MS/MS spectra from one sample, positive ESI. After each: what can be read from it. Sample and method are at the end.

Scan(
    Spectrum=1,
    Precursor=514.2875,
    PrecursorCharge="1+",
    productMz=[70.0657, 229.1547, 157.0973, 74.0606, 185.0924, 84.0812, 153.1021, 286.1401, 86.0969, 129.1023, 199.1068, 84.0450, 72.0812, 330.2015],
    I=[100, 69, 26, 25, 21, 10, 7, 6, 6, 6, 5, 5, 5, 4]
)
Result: Ion C23H40N5O8+, likely [M+H]+ of C23H39N5O8; structure open. Retention 199 s.

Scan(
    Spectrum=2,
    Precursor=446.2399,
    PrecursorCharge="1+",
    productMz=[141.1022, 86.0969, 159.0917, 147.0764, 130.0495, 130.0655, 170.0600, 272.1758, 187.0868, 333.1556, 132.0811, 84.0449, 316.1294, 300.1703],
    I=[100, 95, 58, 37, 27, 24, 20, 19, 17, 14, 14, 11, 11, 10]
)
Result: Tentatively CC(C)CC(N)C(=O)NC(Cc1c[nH]c2ccccc12)C(=O)NC(CCC(N)=O)C(=O)O or a related isomer (C22H31N5O5, [M+H]+). Class: Polypeptides. Retention 199 s.
Candidates for C22H31N5O5 [M+H]+, with the chance of each: 17% CC(C)CC(N)C(=O)NC(Cc1c[nH]c2ccccc12)C(=O)NC(CCC(N)=O)C(=O)O | 83% something else

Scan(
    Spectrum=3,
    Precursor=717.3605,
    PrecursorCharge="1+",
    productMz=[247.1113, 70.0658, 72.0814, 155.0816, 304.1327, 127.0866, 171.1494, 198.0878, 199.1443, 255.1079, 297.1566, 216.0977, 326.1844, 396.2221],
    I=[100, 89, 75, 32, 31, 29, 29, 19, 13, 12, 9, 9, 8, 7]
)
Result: Fragments with one fitting formula: 171.1494 C9H19N2O+, 155.0816 C7H11N2O2+, 127.0866 C6H11N2O+, 72.0814 C4H10N+. Retention 205 s.

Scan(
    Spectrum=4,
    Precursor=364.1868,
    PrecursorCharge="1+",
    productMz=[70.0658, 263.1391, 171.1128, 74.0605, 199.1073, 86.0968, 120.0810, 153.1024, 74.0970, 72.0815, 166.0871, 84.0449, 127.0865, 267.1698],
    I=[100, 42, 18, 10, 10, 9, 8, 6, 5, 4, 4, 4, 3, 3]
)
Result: [M+H]+ of C18H25N3O5; probably Thr-Pro-Phe, CC(O)C(N)C(=O)N1CCCC1C(=O)NC(Cc1ccccc1)C(=O)O or a near isomer. Class: Polypeptides. Retention 208 s.
Candidates for C18H25N3O5 [M+H]+, with the chance of each: 73% Thr-Pro-Phe, CC(O)C(N)C(=O)N1CCCC1C(=O)NC(Cc1ccccc1)C(=O)O | 27% something else

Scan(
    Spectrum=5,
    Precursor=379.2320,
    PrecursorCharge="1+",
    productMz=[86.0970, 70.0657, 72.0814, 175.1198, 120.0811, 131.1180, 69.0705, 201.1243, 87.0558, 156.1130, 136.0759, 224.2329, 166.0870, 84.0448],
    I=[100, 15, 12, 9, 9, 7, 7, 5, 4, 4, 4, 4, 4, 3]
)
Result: Fragments with one fitting formula: 131.1180 C6H15N2O+, 120.0811 C8H10N+, 86.0970 C5H12N+, 70.0657 C4H8N+. Possible markers: 86.0970 (leucine or isoleucine immonium), 70.0657 (proline immonium). Retention 211 s.

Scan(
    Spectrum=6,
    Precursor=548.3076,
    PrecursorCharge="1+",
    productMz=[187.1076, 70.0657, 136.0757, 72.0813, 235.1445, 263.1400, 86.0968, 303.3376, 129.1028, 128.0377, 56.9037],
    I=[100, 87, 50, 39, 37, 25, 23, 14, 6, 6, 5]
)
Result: Fragments with one fitting formula: 136.0757 C8H10NO+, 129.1028 C6H13N2O+, 86.0968 C5H12N+, 72.0813 C4H10N+, 70.0657 C4H8N+. Possible markers: 136.0757 (tyrosine immonium), 86.0968 (leucine or isoleucine immonium), 70.0657 (proline immonium). Retention 220 s.

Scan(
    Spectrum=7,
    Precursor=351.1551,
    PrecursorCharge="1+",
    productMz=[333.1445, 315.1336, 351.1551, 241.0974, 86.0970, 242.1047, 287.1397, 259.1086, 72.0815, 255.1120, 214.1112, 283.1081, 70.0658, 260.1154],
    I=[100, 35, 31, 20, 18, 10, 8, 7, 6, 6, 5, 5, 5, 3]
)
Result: Ion C17H23N2O6+, likely [M+H]+ of C17H22N2O6; structure open. Retention 227 s.

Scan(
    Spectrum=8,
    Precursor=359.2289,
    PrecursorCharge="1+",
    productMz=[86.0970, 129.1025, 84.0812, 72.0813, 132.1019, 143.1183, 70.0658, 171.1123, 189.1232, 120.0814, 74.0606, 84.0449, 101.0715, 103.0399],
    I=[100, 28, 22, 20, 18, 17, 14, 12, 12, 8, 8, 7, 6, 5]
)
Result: Ion C16H31N4O5+, likely [M+H]+ of C16H30N4O5; structure open. Retention 227 s.

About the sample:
Organism or sample type: Tolypothrix tenuis SAG 94.79
Instrument: Q Exactive HF
Extract: solid phase extraction
Material: culture supernatant
Setting: shaking flask culture
Data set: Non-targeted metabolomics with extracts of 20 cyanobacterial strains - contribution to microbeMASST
Keywords: Cyanobacteria, Non-targeted metabolomics
Repository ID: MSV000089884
